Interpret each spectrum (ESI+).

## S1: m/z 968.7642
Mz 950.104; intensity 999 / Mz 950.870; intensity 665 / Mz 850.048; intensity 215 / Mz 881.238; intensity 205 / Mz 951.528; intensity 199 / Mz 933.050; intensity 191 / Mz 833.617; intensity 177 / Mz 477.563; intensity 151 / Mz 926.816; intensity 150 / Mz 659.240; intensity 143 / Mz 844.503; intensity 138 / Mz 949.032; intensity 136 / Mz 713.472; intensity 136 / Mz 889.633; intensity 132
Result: Best ion formula, uncertain: C63H102NO6+. It comes off at 68.7 min.

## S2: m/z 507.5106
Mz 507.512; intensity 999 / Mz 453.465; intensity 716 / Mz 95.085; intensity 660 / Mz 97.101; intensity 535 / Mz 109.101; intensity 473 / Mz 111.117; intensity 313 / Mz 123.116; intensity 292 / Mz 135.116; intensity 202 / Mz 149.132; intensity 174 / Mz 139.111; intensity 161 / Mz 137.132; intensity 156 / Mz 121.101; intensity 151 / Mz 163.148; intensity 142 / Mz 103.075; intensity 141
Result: Best ion formula, uncertain: C34H67O2+. It comes off at 68.7 min.
Peak assignments: 507.512 precursor | 453.465 C30H61O2+ loss of C4H6 | 163.148 C12H19+ | 149.132 C11H17+ | 139.111 C9H15O+ | 137.132 C10H17+ | 135.116 C10H15+ | 123.116 C9H15+ | 121.101 C9H13+ | 111.117 C8H15+ | 109.101 C8H13+ | 103.075 C5H11O2+ | 97.101 C7H13+ | 95.085 C7H11+

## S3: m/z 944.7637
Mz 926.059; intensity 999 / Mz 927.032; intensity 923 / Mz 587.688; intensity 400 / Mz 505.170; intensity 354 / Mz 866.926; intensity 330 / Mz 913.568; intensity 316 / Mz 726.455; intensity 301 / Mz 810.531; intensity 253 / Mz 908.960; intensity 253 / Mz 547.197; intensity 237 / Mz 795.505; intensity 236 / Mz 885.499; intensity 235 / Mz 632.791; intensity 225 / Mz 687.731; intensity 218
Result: Composition C61H102NO6+; not identified further. A better scan would help confirm this. It comes off at 68.9 min.

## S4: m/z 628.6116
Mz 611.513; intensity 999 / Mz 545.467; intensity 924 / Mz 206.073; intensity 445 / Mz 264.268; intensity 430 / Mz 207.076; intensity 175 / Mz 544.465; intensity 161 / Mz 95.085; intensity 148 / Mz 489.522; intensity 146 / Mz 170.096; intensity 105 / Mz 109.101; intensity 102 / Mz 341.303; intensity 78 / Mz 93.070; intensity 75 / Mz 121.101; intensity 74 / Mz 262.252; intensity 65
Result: Small ions: 170.096 C12H12N+, 121.101 C9H13+, 109.101 C8H13+, 95.085 C7H11+, 93.070 C7H9+. It comes off at 68.9 min.

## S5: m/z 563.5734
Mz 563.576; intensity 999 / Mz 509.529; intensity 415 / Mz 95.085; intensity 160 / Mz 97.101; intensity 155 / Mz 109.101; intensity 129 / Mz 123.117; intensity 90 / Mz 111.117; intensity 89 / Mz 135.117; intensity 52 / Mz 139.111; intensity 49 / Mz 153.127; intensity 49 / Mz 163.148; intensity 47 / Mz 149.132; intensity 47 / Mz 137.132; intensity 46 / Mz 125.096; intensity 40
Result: Best ion formula, uncertain: C38H75O2+. This ion alone may not settle the call. It comes off at 68.9 min.
Peak assignments: 563.576 precursor | 509.529 C34H69O2+ loss of C4H6 | 163.148 C12H19+ | 153.127 C10H17O+ | 149.132 C11H17+ | 139.111 C9H15O+ | 137.132 C10H17+ | 135.117 C10H15+ | 125.096 C8H13O+ | 123.117 C9H15+ | 111.117 C8H15+ | 109.101 C8H13+ | 97.101 C7H13+ | 95.085 C7H11+

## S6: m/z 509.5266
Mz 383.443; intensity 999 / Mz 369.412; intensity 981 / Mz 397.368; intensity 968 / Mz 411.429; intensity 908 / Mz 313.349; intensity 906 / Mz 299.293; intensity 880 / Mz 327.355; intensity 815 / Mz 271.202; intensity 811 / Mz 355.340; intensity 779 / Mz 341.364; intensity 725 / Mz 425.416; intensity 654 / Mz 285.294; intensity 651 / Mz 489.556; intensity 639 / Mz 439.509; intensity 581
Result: Best ion formula, uncertain: C34H69O2+. Much of the strong signal is not assigned to this ion. It comes off at 69.0 min.

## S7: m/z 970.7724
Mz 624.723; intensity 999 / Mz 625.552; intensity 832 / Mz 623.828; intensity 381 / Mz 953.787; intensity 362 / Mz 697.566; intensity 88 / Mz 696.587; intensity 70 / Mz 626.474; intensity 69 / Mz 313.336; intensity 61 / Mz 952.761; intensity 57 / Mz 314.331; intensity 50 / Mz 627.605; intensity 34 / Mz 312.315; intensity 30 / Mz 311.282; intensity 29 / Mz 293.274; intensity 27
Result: Best ion formula, uncertain: C63H102NO6+. What was isolated is the M+2 isotope of that ion. It comes off at 69.0 min.

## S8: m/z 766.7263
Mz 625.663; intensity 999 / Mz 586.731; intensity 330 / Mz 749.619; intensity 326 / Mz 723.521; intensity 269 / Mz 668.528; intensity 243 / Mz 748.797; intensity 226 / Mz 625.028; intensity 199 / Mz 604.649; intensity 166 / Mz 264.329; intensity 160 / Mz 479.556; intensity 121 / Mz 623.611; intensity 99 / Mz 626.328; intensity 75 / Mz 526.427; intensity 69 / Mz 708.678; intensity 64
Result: Best ion formula, uncertain: C48H96NO5+. A better scan would help confirm this. It comes off at 69.0 min.

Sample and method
Organism or sample type: Mus musculus
Mass spectrometer: LTQ Orbitrap Velos
Time: 6 days
Method: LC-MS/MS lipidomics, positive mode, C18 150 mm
Strain: C57BL/6J
Treatment: wild-type West Nile virus
Material: brain cortex
Extract: MPLEx chloroform/methanol, lipid phase
Title: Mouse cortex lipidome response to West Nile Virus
